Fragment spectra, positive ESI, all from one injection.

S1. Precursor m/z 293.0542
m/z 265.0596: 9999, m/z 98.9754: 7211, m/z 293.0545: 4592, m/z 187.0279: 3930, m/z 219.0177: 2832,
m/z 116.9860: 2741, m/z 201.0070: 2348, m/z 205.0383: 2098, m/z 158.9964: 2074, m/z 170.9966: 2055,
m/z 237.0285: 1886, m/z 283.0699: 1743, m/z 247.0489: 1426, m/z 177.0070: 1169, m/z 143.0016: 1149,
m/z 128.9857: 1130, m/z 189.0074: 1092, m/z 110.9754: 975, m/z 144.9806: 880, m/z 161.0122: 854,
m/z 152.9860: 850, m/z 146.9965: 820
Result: Probably not a sample metabolite as such: calcium adduct ion, CaC9H17O8+. Estimated probability 0.96. Retention 0.4 min.

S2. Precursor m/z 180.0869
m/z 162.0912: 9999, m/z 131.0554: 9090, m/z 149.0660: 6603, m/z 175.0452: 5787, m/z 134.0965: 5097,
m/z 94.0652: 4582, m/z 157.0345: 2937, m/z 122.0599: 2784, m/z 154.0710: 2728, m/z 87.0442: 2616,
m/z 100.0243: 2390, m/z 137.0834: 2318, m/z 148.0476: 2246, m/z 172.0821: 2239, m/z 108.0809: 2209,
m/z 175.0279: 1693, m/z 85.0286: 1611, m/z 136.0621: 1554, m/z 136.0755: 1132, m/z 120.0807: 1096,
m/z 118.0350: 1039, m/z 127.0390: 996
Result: Ion formula C6H14NO5+; adduct and structure open. A better scan would help confirm this. Retention 0.4 min.

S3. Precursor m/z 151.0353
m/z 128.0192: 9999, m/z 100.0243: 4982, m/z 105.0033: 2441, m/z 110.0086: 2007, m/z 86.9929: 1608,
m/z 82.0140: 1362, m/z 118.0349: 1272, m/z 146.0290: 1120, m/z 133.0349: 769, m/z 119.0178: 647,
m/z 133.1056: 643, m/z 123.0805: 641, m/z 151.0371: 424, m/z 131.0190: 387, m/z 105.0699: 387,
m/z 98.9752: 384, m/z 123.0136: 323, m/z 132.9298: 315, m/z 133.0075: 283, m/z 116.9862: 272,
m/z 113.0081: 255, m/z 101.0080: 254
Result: Probably not a sample metabolite as such: magnesium adduct ion, MgC5H7N2O2+. Estimated probability 0.79. Retention 0.3 min.

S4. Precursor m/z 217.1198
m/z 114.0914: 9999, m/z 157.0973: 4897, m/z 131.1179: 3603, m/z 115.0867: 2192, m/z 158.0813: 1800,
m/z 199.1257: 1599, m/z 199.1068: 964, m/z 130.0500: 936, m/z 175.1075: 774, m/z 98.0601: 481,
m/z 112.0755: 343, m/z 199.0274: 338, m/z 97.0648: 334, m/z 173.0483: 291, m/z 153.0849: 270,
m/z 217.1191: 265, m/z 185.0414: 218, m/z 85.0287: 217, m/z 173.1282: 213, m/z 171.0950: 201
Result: Ion C9H17N2O4+, likely [M+H]+ of C9H16N2O4; structure open. Class: Carboxylic acids and derivatives. Estimated probability 0.88. Retention 0.5 min.
Fragment ions: 98.0601 = C5H8NO+; 114.0914 = C6H12NO+; 115.0867 = C5H11N2O+; 130.0500 = C5H8NO3+; 131.1179 = C6H15N2O+; 157.0973 = C7H13N2O2+; 158.0813 = C7H12NO3+; 175.1075 = C7H15N2O3+; 199.1068 = C9H15N2O3+; 217.1191 = precursor
Ranked candidates for C9H16N2O4 [M+H]+: CC(=O)NCCCCNC(=O)CC(=O)O (in silico), p=0.20; not listed, p=0.80

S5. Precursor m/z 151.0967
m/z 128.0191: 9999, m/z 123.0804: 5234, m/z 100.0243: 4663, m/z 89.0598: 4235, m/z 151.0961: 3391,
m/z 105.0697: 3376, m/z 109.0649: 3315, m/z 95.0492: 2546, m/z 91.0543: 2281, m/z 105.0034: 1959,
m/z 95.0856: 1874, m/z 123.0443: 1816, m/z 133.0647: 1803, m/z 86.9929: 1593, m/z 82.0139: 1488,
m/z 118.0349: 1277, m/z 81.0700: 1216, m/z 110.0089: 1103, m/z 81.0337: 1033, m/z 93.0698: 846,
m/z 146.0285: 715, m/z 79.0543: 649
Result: Ion formula C6H15O4+; adduct and structure open. Some main peaks are unassigned, so the spectrum may be mixed. Retention 0.4 min.

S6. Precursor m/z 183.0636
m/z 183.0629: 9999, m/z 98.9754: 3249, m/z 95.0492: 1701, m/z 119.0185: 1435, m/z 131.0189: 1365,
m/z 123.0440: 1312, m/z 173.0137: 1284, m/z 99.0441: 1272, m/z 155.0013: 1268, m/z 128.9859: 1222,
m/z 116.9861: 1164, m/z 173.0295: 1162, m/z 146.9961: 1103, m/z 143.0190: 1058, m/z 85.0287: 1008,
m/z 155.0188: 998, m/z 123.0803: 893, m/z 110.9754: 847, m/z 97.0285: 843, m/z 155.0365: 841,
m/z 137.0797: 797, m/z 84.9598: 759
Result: Small ions: 123.0440 C7H7O2+, 99.0441 C5H7O2+, 97.0285 C5H5O2+, 95.0492 C6H7O+, 85.0287 C4H5O2+. Retention 0.4 min.

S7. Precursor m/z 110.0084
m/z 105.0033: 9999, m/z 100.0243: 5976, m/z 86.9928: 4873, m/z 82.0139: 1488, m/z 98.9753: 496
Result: Probably not a sample metabolite as such: magnesium adduct ion, MgC3H4NO2+. Estimated probability 0.96. Retention 0.4 min.

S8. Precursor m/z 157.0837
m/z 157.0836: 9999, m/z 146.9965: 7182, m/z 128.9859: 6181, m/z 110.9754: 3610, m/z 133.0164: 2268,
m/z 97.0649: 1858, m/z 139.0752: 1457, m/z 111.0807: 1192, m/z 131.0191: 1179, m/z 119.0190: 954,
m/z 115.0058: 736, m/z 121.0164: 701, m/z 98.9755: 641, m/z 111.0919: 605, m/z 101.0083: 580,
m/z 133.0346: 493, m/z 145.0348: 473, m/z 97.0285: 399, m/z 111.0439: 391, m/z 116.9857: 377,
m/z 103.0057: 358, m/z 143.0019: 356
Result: Small ions: 111.0919 C6H11N2+, 97.0285 C5H5O2+. Retention 0.4 min.

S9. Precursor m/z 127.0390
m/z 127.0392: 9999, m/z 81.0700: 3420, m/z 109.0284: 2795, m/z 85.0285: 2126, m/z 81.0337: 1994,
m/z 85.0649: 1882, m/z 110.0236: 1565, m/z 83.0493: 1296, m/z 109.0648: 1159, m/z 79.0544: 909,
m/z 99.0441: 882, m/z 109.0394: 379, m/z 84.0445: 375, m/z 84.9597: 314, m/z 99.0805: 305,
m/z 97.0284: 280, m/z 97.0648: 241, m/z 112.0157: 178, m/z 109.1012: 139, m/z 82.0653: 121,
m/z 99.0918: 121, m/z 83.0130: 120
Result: Ion formula C6H7O3+; adduct and structure open. Retention 0.5 min.

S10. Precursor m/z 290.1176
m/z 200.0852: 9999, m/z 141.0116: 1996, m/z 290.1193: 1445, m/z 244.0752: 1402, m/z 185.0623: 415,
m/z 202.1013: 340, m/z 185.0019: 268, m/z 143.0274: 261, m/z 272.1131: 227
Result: Mass differences fit C2H6O to 244.0752. Tentative formulas, best first: C11H20N3O4S+ (score 0.09, explains 85%). Retention 0.5 min.

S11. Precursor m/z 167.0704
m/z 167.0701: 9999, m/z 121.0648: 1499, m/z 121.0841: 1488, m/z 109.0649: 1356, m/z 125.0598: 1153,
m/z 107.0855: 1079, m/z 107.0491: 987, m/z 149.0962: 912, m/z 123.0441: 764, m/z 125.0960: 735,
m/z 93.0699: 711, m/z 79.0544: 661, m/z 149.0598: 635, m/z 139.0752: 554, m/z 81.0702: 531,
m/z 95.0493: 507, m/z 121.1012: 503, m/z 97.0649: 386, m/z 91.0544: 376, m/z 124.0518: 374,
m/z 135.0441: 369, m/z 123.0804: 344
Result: Mass differences fit C2H2O to 125.0598, CH2O2 to 121.0648, C2H4O2 to 107.0491, C2H2O3 to 93.0699. Small ions: 125.0598 C7H9O2+, 123.0804 C8H11O+, 123.0441 C7H7O2+, 121.0648 C8H9O+, 109.0649 C7H9O+, 107.0855 C8H11+, 107.0491 C7H7O+, 97.0649 C6H9O+, 95.0493 C6H7O+, 93.0699 C7H9+, 91.0544 C7H7+, 81.0702 C6H9+, 79.0544 C6H7+. Often a marker: 91.0544 (benzyl or tropylium); isomers are possible. Retention 0.5 min.

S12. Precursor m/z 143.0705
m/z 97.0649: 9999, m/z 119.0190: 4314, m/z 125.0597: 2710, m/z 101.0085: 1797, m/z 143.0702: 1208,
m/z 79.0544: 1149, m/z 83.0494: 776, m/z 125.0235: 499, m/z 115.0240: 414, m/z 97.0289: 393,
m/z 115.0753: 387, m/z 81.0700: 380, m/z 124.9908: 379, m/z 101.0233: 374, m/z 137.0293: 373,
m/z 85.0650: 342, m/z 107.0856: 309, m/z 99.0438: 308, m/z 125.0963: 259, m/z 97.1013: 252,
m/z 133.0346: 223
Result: Ion C7H11O3+, likely [M+H]+ of C7H10O3; structure open. Estimated probability 0.71. Retention 0.5 min.
Fragment ions: 79.0544 = C6H7+; 83.0494 = C5H7O+; 97.0649 = C6H9O+; 125.0597 = C7H9O2+; 143.0702 = precursor

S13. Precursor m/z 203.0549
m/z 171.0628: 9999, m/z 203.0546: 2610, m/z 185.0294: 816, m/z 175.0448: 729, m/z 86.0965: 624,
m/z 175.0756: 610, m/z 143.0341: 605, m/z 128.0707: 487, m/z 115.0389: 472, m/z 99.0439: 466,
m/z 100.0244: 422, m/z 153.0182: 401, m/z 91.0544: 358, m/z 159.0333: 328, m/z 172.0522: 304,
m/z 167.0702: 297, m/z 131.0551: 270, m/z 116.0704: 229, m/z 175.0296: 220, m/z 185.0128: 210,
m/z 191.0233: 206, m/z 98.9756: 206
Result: Ion formula probably C8H11O6+. Some main peaks are unassigned, so the spectrum may be mixed. Retention 0.5 min.

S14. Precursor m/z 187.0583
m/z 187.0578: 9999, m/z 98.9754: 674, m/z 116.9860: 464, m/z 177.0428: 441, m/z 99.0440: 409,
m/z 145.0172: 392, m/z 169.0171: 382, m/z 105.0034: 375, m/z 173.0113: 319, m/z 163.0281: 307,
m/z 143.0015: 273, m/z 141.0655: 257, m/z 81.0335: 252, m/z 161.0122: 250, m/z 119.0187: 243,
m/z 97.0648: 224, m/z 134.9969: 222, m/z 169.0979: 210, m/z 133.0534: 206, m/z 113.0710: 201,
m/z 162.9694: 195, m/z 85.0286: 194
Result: Small ions: 141.0655 C6H9N2O2+, 113.0710 C5H9N2O+, 99.0440 C5H7O2+, 97.0648 C6H9O+, 81.0335 C5H5O+. Retention 0.4 min.

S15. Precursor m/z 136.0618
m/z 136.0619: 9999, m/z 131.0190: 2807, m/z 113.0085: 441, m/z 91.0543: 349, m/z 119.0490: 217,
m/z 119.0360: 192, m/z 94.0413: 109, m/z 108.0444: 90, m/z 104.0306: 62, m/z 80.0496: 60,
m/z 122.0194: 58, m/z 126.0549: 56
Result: Ion formula C5H6N5+; adduct and structure open. Retention 0.4 min.

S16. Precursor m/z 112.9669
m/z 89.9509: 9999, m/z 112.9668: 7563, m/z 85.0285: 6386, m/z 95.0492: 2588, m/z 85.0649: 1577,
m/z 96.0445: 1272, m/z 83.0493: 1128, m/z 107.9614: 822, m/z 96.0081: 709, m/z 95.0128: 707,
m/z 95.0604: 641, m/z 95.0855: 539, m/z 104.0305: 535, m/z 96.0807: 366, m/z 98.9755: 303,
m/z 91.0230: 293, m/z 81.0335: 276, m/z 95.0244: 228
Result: Unknown. Retention 0.4 min.

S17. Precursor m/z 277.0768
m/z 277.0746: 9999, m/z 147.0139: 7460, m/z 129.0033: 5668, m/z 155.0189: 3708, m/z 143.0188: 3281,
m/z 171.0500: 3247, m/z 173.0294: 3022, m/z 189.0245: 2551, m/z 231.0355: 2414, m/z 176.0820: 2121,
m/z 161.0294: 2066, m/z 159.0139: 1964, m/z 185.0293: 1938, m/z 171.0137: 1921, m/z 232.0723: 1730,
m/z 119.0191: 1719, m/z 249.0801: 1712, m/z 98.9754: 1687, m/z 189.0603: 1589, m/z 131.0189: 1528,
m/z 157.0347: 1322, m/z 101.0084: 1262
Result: Mass differences fit C2H6O to 231.0355, C6H10O4 to 131.0189. Retention 0.4 min.

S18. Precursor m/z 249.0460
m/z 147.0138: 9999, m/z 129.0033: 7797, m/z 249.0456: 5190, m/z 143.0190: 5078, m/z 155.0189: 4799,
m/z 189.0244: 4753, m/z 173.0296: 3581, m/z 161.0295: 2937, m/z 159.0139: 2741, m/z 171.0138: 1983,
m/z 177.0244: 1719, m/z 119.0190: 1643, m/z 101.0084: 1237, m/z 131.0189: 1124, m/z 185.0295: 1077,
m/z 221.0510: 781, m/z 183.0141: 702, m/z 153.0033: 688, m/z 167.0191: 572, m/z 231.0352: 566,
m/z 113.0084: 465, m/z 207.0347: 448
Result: Mass differences fit C2H4O2 to 189.0244, CH2O2 + H2O to 185.0295. Retention 0.3 min.

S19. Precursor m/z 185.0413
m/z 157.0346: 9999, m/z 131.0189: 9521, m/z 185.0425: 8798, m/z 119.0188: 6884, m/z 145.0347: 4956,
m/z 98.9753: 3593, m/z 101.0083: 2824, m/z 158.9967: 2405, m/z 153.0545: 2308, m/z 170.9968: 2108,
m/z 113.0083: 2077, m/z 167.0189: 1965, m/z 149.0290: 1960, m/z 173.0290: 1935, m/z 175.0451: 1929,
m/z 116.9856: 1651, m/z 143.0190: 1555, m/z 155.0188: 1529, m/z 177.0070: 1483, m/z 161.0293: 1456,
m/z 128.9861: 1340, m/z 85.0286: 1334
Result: Ion formula probably C6H10NaO5+. Another ion of the same compound would help confirm this. Some main peaks are unassigned, so the spectrum may be mixed. Retention 0.3 min.

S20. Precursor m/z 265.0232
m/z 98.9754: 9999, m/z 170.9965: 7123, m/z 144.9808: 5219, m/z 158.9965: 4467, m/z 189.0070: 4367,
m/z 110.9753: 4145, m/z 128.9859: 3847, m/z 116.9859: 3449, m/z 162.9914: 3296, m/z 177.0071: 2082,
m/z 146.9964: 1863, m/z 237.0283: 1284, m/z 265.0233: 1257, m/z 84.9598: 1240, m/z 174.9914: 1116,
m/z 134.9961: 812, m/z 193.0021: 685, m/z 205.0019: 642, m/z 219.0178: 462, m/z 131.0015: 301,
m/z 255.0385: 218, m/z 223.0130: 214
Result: Probably not a sample metabolite as such: calcium adduct ion, CaC7H13O8+. Estimated probability 0.97. Retention 0.3 min.

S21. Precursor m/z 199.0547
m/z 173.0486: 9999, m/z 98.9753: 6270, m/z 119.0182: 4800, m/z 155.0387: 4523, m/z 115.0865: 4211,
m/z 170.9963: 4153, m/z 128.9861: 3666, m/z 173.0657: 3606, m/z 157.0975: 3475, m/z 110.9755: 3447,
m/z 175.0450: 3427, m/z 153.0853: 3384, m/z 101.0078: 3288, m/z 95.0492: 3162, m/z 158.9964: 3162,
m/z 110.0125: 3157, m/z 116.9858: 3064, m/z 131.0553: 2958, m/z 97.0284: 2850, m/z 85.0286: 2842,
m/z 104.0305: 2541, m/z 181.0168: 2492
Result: Small ions: 97.0284 C5H5O2+, 95.0492 C6H7O+, 85.0286 C4H5O2+. Retention 0.4 min.

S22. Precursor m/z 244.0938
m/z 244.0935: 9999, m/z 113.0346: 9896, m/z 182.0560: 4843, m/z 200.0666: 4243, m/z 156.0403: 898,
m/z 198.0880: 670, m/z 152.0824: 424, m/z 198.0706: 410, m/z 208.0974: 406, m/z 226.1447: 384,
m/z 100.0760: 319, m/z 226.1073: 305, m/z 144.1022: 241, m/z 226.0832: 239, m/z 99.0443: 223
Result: Ion formula probably C9H14N3O5+. A better scan would help confirm this. Estimated probability 0.70. Retention 0.5 min.
Fragment ions: 113.0346 = C4H5N2O2+; 152.0824 = C7H10N3O+; 156.0403 = C5H6N3O3+; 182.0560 = C7H8N3O3+; 198.0880 = C8H12N3O3+; 200.0666 = C7H10N3O4+; 244.0935 = precursor

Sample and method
Organism listed for the study: Homo sapiens
Mass spectrometer: Q Exactive
Extract: ethanol
Material: surface swab
Setting: house
Study: Homechem LCMS data
Repository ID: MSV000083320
